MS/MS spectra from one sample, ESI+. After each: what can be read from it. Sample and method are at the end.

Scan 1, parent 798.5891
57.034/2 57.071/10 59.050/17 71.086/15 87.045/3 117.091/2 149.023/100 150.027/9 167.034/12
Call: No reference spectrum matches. No confident formula. Small ions: 71.086 C5H11+, 59.050 C3H7O+. RT 48.6 min.

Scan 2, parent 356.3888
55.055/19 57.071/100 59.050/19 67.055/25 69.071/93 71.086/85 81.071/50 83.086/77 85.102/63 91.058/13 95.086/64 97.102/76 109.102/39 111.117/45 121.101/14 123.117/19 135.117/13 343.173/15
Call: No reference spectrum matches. No confident formula. Small ions: 123.117 C9H15+, 121.101 C9H13+, 111.117 C8H15+, 109.102 C8H13+, 97.102 C7H13+, 95.086 C7H11+, 85.102 C6H13+, 83.086 C6H11+, 81.071 C6H9+, 71.086 C5H11+, 69.071 C5H9+, 67.055 C5H7+, 59.050 C3H7O+, 57.071 C4H9+. RT 48.7 min.

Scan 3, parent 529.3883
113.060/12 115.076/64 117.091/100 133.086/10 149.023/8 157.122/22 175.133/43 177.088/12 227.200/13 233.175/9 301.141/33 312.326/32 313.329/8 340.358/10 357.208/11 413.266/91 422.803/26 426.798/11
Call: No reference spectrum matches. No confident formula. Small ions: 117.091 C6H13O2+, 115.076 C6H11O2+, 113.060 C6H9O2+. RT 48.4 min.

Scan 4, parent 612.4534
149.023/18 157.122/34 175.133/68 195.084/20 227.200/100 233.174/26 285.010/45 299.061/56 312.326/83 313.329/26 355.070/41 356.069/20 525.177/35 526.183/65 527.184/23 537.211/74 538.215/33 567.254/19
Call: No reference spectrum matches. No confident formula. RT 48.6 min.

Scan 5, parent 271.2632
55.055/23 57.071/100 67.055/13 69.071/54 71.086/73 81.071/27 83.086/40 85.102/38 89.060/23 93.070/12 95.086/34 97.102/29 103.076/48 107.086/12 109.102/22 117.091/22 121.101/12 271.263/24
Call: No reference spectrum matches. No confident formula. Small ions: 117.091 C6H13O2+, 103.076 C5H11O2+, 97.102 C7H13+, 89.060 C4H9O2+, 85.102 C6H13+, 83.086 C6H11+, 71.086 C5H11+, 69.071 C5H9+, 67.055 C5H7+. Possible markers: 89.060 (polyethylene glycol unit). RT 48.7 min.

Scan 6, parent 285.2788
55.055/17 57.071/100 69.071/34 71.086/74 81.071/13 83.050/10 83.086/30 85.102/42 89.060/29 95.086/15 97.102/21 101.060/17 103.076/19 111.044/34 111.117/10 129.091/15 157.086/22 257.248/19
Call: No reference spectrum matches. No confident formula. Small ions: 129.091 C7H13O2+, 111.117 C8H15+, 103.076 C5H11O2+, 101.060 C5H9O2+, 97.102 C7H13+, 89.060 C4H9O2+, 85.102 C6H13+, 83.086 C6H11+, 83.050 C5H7O+, 81.071 C6H9+, 71.086 C5H11+, 69.071 C5H9+. Possible markers: 89.060 (polyethylene glycol unit). RT 48.5 min.

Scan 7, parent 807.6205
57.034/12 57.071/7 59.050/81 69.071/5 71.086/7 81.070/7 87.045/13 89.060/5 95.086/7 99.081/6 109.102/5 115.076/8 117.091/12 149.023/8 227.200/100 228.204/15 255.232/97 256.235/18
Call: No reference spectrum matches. No confident formula. Small ions: 117.091 C6H13O2+, 115.076 C6H11O2+, 99.081 C6H11O+, 95.086 C7H11+, 87.045 C4H7O2+, 81.070 C6H9+, 71.086 C5H11+, 59.050 C3H7O+, 57.071 C4H9+, 57.034 C3H5O+. RT 48.4 min.

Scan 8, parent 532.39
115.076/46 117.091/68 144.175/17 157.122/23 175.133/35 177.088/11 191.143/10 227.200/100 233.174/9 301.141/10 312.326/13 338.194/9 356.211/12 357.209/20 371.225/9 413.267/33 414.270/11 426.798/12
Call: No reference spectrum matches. No confident formula. Small ions: 117.091 C6H13O2+, 115.076 C6H11O2+. RT 48.5 min.

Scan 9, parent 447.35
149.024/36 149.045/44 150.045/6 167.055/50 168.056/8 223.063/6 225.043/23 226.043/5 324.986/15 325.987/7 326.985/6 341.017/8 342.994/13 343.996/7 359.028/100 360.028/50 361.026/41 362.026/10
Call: Likely siloxane background ion. Confidence 0.95. RT 48.5 min.

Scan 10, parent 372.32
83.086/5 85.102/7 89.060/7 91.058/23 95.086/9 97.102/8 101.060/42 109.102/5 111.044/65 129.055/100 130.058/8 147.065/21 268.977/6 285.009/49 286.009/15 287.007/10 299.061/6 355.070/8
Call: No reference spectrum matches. No confident formula. Small ions: 129.055 C6H9O3+, 111.044 C6H7O2+, 109.102 C8H13+, 101.060 C5H9O2+, 97.102 C7H13+, 95.086 C7H11+, 89.060 C4H9O2+, 85.102 C6H13+. RT 48.7 min.

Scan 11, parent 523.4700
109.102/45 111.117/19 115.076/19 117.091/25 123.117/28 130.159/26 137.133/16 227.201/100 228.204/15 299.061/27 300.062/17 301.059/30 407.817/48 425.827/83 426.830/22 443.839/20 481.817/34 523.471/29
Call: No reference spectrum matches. No confident formula. Small ions: 137.133 C10H17+, 130.159 C8H20N+, 123.117 C9H15+, 117.091 C6H13O2+, 115.076 C6H11O2+, 111.117 C8H15+, 109.102 C8H13+. RT 48.4 min.

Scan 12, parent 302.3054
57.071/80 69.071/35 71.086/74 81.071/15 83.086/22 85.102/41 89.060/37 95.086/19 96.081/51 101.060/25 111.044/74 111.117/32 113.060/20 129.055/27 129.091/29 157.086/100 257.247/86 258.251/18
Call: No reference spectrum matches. No confident formula. Small ions: 101.060 C5H9O2+, 96.081 C6H10N+, 95.086 C7H11+, 89.060 C4H9O2+, 85.102 C6H13+, 83.086 C6H11+, 81.071 C6H9+, 71.086 C5H11+, 69.071 C5H9+. Possible markers: 89.060 (polyethylene glycol unit). RT 48.7 min.

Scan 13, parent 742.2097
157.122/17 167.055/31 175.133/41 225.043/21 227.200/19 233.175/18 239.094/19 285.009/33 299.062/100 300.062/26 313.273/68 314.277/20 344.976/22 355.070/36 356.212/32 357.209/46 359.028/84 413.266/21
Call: Likely siloxane background ion. Confidence 0.95. RT 48.7 min.

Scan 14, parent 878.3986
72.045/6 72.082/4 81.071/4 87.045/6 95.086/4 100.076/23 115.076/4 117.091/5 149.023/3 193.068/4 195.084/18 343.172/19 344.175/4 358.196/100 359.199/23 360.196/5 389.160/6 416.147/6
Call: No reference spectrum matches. No confident formula. Small ions: 100.076 C5H10NO+, 87.045 C4H7O2+, 72.045 C3H6NO+. RT 48.8 min.

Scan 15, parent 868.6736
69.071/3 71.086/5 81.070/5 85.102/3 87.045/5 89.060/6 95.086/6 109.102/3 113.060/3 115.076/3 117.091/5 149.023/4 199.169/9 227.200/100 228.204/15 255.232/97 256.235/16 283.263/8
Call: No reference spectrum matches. No confident formula. Small ions: 95.086 C7H11+, 89.060 C4H9O2+. RT 48.5 min.

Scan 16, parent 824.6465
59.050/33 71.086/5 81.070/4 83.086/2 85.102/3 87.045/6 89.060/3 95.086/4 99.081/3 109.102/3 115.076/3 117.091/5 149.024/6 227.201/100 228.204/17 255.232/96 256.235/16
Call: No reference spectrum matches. No confident formula. Small ions: 117.091 C6H13O2+, 87.045 C4H7O2+, 71.086 C5H11+, 59.050 C3H7O+. RT 48.6 min.

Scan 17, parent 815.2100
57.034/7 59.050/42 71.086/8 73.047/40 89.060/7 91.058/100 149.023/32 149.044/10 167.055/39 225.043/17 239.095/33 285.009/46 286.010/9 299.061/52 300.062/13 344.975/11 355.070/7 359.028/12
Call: Likely siloxane background ion. Confidence 0.95. RT 48.6 min.

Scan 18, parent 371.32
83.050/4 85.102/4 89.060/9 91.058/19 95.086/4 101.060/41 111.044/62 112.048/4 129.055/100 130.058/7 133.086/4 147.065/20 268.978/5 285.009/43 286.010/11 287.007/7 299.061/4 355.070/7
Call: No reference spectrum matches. No confident formula. Small ions: 129.055 C6H9O3+, 111.044 C6H7O2+, 101.060 C5H9O2+, 89.060 C4H9O2+. RT 48.8 min.

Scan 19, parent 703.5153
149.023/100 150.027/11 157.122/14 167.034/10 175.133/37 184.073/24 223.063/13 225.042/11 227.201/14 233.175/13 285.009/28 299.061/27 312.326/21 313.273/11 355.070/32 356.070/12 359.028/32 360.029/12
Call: Likely siloxane background ion. Confidence 0.95. RT 48.7 min.

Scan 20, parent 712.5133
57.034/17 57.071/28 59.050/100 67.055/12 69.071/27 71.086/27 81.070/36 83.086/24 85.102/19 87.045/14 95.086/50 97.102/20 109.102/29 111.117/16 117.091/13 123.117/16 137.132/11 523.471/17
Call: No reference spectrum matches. No confident formula. Small ions: 123.117 C9H15+, 117.091 C6H13O2+, 111.117 C8H15+, 109.102 C8H13+, 97.102 C7H13+, 95.086 C7H11+, 87.045 C4H7O2+, 85.102 C6H13+, 83.086 C6H11+, 81.070 C6H9+, 71.086 C5H11+, 69.071 C5H9+, 67.055 C5H7+, 59.050 C3H7O+, 57.071 C4H9+, 57.034 C3H5O+. RT 48.6 min.

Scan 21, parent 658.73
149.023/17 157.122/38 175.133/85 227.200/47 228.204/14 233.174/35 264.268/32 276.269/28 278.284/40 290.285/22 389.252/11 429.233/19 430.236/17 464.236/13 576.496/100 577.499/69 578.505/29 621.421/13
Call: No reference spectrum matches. No confident formula. RT 48.7 min.

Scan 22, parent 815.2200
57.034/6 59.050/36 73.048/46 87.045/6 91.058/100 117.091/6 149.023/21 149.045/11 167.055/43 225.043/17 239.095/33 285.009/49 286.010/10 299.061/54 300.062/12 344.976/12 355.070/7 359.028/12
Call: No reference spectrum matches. No confident formula. Small ions: 117.091 C6H13O2+, 87.045 C4H7O2+, 59.050 C3H7O+, 57.034 C3H5O+. RT 48.8 min.

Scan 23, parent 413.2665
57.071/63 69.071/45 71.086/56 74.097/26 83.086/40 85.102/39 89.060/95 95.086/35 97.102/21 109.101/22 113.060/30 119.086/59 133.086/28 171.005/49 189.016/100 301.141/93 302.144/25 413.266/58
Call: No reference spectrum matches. No confident formula. Small ions: 119.086 C9H11+, 113.060 C6H9O2+, 109.101 C8H13+, 97.102 C7H13+, 95.086 C7H11+, 89.060 C4H9O2+, 85.102 C6H13+, 83.086 C6H11+, 74.097 C4H12N+, 71.086 C5H11+, 69.071 C5H9+. Possible markers: 89.060 (polyethylene glycol unit). RT 48.8 min.

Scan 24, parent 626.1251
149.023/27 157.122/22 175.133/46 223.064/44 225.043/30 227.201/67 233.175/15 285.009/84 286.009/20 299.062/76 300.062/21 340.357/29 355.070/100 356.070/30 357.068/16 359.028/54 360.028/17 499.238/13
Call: Likely siloxane background ion. Confidence 0.95. RT 48.7 min.

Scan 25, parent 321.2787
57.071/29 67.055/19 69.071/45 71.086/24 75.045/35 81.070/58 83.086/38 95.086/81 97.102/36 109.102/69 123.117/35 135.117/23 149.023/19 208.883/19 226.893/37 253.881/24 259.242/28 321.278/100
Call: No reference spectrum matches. No confident formula. Small ions: 135.117 C10H15+, 123.117 C9H15+, 109.102 C8H13+, 97.102 C7H13+, 95.086 C7H11+, 83.086 C6H11+, 81.070 C6H9+, 75.045 C3H7O2+, 71.086 C5H11+, 69.071 C5H9+, 67.055 C5H7+, 57.071 C4H9+. RT 48.5 min.

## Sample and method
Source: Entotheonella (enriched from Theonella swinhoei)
Mass spectrometer: Q Exactive
Dataset: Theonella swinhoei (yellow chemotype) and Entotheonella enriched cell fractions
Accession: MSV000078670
